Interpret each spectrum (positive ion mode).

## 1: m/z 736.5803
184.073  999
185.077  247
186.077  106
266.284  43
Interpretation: Tentatively the lipid PC O-32:0;O (C40H82NO8P, [M+H]+). It comes off at 3510 s.
Annotated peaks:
  184.073: C5H15NO4P+
  266.284: C18H36N+

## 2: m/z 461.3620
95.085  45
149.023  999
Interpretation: C29H49O4+; most likely C29H48O4 as [M+H]+. No structure assigned. Class: Benzene and substituted derivatives. It comes off at 3511 s.
Annotated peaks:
  95.085: C7H11+
  149.023: C8H5O3+
Structure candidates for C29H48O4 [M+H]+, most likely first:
  1-O-decyl 2-O-undecyl benzene-1,2-dicarboxylate, CCCCCCCCCCCOC(=O)c1ccccc1C(=O)OCCCCCCCCCC: 0.16
  2-henicosoxycarbonylbenzoic acid, CCCCCCCCCCCCCCCCCCCCCOC(=O)c1ccccc1C(=O)O: 0.10
  2-O-heptan-2-yl 1-O-tetradecyl benzene-1,2-dicarboxylate, CCCCCCCCCCCCCCOC(=O)c1ccccc1C(=O)OC(C)CCCCC: 0.03
  none of these: 0.71

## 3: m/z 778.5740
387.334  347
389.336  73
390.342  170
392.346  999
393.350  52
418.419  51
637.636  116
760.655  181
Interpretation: Composition C45H81NO7P+; not identified further. A better scan would help confirm this. It comes off at 3526 s.

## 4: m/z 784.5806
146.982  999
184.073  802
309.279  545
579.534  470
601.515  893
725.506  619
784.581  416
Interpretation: Ion formula probably C42H84NNaO8P+. Class: Glycerophospholipids. It comes off at 3548 s.
Annotated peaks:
  146.982: C2H5NaO4P+
  309.279: C20H37O2+
  601.515: C37H70NaO4+ (C5H14NO4P lost)
  725.506: C39H75NaO8P+ (C3H9N lost)
  784.581: C42H84NNaO8P+ (precursor)

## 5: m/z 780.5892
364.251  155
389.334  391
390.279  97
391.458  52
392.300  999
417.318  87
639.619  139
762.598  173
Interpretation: Composition C45H83NO7P+; not identified further. It comes off at 3558 s.

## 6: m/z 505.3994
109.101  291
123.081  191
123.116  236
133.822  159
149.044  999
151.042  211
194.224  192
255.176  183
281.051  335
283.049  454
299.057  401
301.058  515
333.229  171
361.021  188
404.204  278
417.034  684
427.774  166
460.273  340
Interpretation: Small ions: 123.081 C8H11O+, 109.101 C8H13+. No confident formula. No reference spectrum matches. It comes off at 3563 s.

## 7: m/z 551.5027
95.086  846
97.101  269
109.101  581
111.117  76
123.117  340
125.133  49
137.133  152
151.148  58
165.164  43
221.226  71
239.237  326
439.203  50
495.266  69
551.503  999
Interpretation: Composition C35H67O4+; not identified further. Class: Glycerolipids. It comes off at 3576 s.
Annotated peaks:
  95.086: C7H11+
  97.101: C7H13+
  109.101: C8H13+
  111.117: C8H15+
  123.117: C9H15+
  125.133: C9H17+
  137.133: C10H17+
  151.148: C11H19+
  165.164: C12H21+
  221.226: C16H29+
  239.237: C16H31O+
  551.503: C35H67O4+ (precursor)

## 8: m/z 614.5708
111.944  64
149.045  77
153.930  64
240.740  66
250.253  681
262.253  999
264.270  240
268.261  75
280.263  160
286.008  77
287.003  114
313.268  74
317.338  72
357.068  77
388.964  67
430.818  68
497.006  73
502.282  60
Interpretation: Ion formula probably C37H76NO5+. A better scan would help confirm this. It comes off at 3577 s.
Annotated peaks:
  149.045: C5H9O5+
  250.253: C17H32N+
  262.253: C18H32N+
  264.270: C18H34N+
  280.263: C18H34NO+

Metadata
Source: Mus musculus
MS platform: LTQ Orbitrap Velos Pro
Method: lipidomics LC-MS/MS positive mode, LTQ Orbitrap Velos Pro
Time: 1 days
Material: lung
Title: Mouse lung lipidomics response to a wild type infectious clone of H7N9 Influenza virus and mutants
